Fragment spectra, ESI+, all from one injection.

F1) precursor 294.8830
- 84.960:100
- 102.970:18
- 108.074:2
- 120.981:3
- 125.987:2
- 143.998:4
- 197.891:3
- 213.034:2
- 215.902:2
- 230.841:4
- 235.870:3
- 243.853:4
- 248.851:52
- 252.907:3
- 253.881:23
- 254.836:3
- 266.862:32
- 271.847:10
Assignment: Reads as inorganic or metal-containing ion. Estimated probability 0.80. Retention 3.2 min.

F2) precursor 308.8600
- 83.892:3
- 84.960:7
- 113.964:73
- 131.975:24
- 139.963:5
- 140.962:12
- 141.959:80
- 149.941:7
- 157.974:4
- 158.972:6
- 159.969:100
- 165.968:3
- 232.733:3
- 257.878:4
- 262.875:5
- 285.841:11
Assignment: Reads as inorganic or metal-containing ion. Estimated probability 0.80. Retention 3.3 min.

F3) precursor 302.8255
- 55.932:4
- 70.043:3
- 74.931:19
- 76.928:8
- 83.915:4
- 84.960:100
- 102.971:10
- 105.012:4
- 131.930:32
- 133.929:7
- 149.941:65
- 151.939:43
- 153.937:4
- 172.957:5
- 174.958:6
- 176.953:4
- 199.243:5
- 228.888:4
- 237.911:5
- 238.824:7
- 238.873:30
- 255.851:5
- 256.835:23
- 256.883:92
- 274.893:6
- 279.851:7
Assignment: Reads as inorganic or metal-containing ion. Estimated probability 0.65. Retention 3.3 min.

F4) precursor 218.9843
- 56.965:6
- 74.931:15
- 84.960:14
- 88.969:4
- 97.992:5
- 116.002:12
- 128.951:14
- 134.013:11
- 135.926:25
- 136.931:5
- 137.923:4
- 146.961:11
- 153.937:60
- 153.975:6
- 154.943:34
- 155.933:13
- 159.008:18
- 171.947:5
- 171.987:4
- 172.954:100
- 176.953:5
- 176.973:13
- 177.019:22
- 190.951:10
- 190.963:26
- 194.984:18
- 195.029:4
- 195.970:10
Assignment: Reads as inorganic or metal-containing ion. Estimated probability 0.80. Retention 3.4 min.

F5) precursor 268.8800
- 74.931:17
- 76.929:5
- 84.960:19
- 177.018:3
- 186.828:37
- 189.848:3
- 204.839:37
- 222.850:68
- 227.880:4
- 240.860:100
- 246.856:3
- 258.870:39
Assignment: Reads as inorganic or metal-containing ion. Estimated probability 0.80. Retention 3.4 min.

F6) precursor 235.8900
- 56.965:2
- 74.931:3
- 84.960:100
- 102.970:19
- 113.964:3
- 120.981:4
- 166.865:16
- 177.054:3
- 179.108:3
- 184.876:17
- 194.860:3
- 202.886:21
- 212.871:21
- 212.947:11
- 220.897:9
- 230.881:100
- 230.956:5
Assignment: Reads as inorganic or metal-containing ion. Estimated probability 0.80. Retention 3.5 min.

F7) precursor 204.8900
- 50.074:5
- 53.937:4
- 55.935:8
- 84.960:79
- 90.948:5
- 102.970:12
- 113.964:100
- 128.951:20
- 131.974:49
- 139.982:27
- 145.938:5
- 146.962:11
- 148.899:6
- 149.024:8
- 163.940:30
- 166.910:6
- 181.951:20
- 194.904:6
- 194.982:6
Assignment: Reads as inorganic or metal-containing ion. Estimated probability 0.80. Retention 3.5 min.

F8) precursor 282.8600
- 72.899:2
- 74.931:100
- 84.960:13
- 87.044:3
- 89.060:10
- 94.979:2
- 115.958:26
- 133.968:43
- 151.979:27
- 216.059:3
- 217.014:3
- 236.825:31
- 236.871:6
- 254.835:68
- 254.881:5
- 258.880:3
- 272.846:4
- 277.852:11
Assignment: Reads as inorganic or metal-containing ion. Estimated probability 0.80. Retention 3.5 min.

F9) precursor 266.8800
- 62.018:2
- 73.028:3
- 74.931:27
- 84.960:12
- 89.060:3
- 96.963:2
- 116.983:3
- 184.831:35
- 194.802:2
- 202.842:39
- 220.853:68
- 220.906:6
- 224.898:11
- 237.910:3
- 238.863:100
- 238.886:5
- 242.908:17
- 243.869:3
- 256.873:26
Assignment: Reads as inorganic or metal-containing ion. Estimated probability 0.80. Retention 3.5 min.

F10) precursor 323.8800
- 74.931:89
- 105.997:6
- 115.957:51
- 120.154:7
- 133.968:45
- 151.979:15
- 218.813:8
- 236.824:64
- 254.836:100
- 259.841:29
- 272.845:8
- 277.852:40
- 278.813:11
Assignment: Reads as inorganic or metal-containing ion. Estimated probability 0.80. Retention 3.6 min.

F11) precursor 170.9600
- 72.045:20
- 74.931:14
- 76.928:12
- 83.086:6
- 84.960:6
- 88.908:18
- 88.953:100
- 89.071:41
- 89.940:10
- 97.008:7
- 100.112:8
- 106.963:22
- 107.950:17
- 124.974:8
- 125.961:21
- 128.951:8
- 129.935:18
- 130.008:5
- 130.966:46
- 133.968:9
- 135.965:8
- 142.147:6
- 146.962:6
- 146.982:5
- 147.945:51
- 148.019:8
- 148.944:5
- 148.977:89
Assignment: Reads as inorganic or metal-containing ion. Estimated probability 0.80. Retention 3.6 min.

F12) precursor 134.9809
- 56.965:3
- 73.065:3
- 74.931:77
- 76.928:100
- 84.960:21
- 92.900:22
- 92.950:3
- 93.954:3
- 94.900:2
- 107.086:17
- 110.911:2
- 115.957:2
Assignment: Reads as inorganic or metal-containing ion. Estimated probability 0.80. Retention 3.6 min.

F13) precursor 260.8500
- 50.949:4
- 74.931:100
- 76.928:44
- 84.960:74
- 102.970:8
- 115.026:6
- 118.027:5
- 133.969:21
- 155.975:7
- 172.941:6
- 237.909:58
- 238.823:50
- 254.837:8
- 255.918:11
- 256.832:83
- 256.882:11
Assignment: Reads as inorganic or metal-containing ion. Estimated probability 0.80. Retention 3.7 min.

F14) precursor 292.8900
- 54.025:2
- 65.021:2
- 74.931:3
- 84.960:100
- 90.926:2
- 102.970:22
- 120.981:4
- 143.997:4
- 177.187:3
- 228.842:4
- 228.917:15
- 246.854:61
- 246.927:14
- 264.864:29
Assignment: Reads as inorganic or metal-containing ion. Estimated probability 0.80. Retention 3.7 min.

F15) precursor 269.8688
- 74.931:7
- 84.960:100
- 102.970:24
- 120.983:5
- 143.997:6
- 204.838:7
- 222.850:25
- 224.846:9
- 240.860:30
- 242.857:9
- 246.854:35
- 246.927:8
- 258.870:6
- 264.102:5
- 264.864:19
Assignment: Reads as inorganic or metal-containing ion. Estimated probability 0.80. Retention 3.7 min.

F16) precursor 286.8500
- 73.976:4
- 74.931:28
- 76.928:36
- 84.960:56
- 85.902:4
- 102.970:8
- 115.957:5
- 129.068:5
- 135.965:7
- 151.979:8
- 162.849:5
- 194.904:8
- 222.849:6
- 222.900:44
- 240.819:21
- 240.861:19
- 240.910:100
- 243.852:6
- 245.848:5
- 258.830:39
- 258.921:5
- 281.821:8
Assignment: Reads as inorganic or metal-containing ion. Estimated probability 0.80. Retention 3.7 min.

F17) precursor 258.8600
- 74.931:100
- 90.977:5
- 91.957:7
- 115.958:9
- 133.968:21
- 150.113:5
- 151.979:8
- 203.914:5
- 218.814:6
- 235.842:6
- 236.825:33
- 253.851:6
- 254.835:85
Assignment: Reads as inorganic or metal-containing ion. Estimated probability 0.80. Retention 3.7 min.

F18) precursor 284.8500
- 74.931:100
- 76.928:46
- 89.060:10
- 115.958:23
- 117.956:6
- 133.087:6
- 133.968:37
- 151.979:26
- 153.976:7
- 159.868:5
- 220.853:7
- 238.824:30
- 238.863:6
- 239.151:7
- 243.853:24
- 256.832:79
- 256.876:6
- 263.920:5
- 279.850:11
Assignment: Reads as inorganic or metal-containing ion. Estimated probability 0.80. Retention 3.8 min.

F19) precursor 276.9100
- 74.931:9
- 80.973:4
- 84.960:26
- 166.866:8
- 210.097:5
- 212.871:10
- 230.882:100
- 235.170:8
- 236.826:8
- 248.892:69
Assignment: Reads as inorganic or metal-containing ion. Estimated probability 0.80. Retention 4.0 min.

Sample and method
MS platform: Q Exactive
Method: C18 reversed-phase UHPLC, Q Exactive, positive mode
Run type: blank
Project: EMP 500 Metabolomics
Tags: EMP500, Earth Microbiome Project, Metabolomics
